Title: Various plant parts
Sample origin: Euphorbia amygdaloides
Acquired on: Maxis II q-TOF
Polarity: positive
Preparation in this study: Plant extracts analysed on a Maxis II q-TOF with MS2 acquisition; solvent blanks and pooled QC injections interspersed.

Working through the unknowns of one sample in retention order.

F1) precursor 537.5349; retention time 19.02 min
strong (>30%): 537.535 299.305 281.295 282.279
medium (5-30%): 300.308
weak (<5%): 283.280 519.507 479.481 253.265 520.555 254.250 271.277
[M+H]+ of C34H68N2O2; a weak lead is N-[2-(hexadecanoylamino)ethyl]hexadecanamide, CCCCCCCCCCCCCCCC(=O)NCCNC(=O)CCCCCCCCCCCCCCC or something close to it. Likely class: Fatty Acyls. A better scan would help confirm this.
Peaks: 281.295 C18H37N2+; 299.305 C18H39N2O+; 537.535 C34H69N2O2+ precursor
Chance of each structure for C34H68N2O2 [M+H]+: 0.63 N-[2-(hexadecanoylamino)ethyl]hexadecanamide, CCCCCCCCCCCCCCCC(=O)NCCNC(=O)CCCCCCCCCCCCCCC; 0.37 other

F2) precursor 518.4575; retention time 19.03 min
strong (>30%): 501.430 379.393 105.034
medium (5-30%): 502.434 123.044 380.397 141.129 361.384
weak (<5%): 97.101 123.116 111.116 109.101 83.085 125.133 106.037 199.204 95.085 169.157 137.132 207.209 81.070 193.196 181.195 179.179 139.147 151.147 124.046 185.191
Mass differences fit NH3 to 501.430. By mass alone: 123.044 C7H7O2+.

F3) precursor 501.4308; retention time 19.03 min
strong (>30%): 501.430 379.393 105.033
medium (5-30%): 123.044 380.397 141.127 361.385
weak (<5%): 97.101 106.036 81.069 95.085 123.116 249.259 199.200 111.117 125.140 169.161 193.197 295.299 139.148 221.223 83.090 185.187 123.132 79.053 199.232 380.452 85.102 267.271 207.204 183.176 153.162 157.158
Candidate ion formulas, none certain: C33H57O3+ (65% of fragment height). By mass alone: 141.127 C9H17O+, 123.044 C7H7O2+, 97.101 C7H13+.

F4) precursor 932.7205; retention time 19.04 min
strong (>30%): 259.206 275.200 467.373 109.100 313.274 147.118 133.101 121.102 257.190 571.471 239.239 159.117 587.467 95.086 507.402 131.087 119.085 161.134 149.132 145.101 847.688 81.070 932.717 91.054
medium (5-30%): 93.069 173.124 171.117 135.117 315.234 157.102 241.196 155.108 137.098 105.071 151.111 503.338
By mass alone: 159.117 C12H15+, 151.111 C10H15O+, 149.132 C11H17+, 135.117 C10H15+, 119.085 C9H11+, 109.100 C8H13+, 95.086 C7H11+, 93.069 C7H9+, 91.054 C7H7+.

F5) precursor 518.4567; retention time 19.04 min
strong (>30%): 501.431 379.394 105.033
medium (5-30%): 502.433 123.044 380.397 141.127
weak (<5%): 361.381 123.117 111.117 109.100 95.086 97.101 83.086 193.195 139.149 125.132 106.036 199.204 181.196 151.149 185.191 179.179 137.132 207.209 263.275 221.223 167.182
By mass alone: 141.127 C9H17O+, 123.044 C7H7O2+.

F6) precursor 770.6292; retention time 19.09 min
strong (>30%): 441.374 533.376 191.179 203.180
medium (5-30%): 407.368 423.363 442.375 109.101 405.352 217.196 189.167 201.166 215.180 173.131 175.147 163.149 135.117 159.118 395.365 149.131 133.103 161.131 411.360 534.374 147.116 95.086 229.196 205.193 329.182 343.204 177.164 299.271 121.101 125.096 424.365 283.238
By mass alone: 173.131 C13H17+, 149.131 C11H17+, 147.116 C11H15+, 135.117 C10H15+, 125.096 C8H13O+, 109.101 C8H13+.

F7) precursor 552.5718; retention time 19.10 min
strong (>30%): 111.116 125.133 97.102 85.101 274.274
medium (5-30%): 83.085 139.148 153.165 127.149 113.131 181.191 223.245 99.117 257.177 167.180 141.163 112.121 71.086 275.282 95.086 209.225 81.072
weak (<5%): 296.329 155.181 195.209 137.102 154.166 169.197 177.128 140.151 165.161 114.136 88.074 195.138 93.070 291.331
Tentative composition C36H74NO2+. A better scan would help confirm this.
Peaks: 83.085 C6H11+; 85.101 C6H13+; 95.086 C7H11+; 97.102 C7H13+; 99.117 C7H15+; 111.116 C8H15+; 125.133 C9H17+; 139.148 C10H19+; 141.163 C10H21+; 195.209 C14H27+; 209.225 C15H29+; 296.329 C20H42N+

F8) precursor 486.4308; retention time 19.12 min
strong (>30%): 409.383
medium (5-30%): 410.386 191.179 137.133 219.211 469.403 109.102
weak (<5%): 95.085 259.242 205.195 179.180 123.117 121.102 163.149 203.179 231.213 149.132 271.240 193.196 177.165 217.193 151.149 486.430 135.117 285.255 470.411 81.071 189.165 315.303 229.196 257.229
Tentative composition C32H56NO2+. Another ion of the same compound would help confirm this.

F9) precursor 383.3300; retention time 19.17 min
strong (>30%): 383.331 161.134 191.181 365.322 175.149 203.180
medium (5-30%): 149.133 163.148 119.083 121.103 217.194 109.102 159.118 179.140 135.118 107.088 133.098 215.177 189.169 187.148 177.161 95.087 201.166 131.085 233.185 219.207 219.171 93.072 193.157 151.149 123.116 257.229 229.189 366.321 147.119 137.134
By mass alone: 163.148 C12H19+, 131.085 C10H11+, 123.116 C9H15+.

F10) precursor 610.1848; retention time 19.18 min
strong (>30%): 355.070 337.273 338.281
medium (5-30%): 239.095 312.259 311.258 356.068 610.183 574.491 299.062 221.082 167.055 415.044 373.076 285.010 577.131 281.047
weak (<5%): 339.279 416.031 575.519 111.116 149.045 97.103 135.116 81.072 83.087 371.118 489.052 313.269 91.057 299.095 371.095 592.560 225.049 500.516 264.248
Reads as siloxane background ion. A better scan would help confirm this.

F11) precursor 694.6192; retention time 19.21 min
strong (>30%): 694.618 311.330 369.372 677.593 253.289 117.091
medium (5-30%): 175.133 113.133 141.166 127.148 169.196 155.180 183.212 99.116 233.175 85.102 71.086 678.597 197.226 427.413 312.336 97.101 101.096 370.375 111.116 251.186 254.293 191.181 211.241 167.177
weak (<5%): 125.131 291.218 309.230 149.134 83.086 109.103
Mass differences fit NH3 to 677.593. By mass alone: 125.131 C9H17+, 111.116 C8H15+, 99.116 C7H15+, 97.101 C7H13+.

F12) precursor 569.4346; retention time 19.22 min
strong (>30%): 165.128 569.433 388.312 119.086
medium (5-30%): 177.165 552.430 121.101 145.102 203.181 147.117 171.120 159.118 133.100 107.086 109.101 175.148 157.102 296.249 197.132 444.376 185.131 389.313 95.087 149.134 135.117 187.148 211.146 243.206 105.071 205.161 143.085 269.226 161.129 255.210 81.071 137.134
By mass alone: 143.085 C11H11+, 135.117 C10H15+, 109.101 C8H13+.

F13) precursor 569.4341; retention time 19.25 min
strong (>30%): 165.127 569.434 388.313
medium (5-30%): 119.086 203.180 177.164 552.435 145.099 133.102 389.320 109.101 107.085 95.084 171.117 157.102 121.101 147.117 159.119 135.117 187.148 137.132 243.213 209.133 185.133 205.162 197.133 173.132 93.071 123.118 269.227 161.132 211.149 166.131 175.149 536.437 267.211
C40H57O2+; most likely C40H56O2 as [M+H]+. No structure assigned.
Peaks: 95.084 C7H11+; 107.085 C8H11+; 109.101 C8H13+; 135.117 C10H15+; 137.132 C10H17+; 147.117 C11H15+; 165.127 C11H17O+; 171.117 C13H15+; 173.132 C13H17+; 177.164 C13H21+; 187.148 C14H19+; 569.434 C40H57O2+ precursor
Chance of each structure for C40H56O2 [M+H]+: 0.26 Zeaxanthin, CC(C=CC=C(C)C=CC1=C(C)CC(O)CC1(C)C)=CC=CC=C(C)C=CC=C(C)C=CC1=C(C)CC(O)CC1(C)C; 0.07 Cryptoflavin, CC(C=CC=C(C)C=CC1=C(C)CC(O)CC1(C)C)=CC=CC=C(C)C=CC=C(C)C1C=C2C(C)(C)CCCC2(C)O1; 0.05 CC(C=CC1=C(C)CCCC1(C)C)=CC=CC(C)=CCOC(=O)C=C(C)C=CC=C(C)C=CC1=C(C)CCCC1(C)C; 0.04 CC(C=CC=C(C)C=CC1=C(C)C(=O)C(O)CC1(C)C)=CC=CC=C(C)C=CC=C(C)CCC1=C(C)CCCC1(C)C; 0.04 5,8-Epoxy-5,8-dihydro-beta,beta-caroten-3-ol, CC(C=CC=C(C)C=CC1=C(C)CCCC1(C)C)=CC=CC=C(C)C=CC=C(C)C1C=C2C(C)(C)CC(O)CC2(C)O1; 0.54 other

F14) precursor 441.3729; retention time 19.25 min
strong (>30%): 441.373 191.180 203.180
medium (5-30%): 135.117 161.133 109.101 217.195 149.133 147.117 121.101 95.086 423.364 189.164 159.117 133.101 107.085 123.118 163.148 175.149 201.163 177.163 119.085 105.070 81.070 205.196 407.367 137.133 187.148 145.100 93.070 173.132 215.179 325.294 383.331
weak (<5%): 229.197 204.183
By mass alone: 173.132 C13H17+, 163.148 C12H19+, 159.117 C12H15+, 145.100 C11H13+, 135.117 C10H15+, 119.085 C9H11+, 109.101 C8H13+, 107.085 C8H11+, 105.070 C8H9+.

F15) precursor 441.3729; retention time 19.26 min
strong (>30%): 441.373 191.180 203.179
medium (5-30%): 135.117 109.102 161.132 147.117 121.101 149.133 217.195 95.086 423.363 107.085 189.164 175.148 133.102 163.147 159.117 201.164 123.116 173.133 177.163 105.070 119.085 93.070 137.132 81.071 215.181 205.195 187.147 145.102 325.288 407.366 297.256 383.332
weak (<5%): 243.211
Composition C30H49O2+; not identified further. A better scan would help confirm this.

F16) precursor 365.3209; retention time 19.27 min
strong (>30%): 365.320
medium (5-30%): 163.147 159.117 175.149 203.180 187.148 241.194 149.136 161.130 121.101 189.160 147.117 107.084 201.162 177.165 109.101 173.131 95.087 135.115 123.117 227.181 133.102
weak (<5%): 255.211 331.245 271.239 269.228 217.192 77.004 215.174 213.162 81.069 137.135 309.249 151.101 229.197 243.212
Tentative composition C27H41+. Another ion of the same compound would help confirm this.
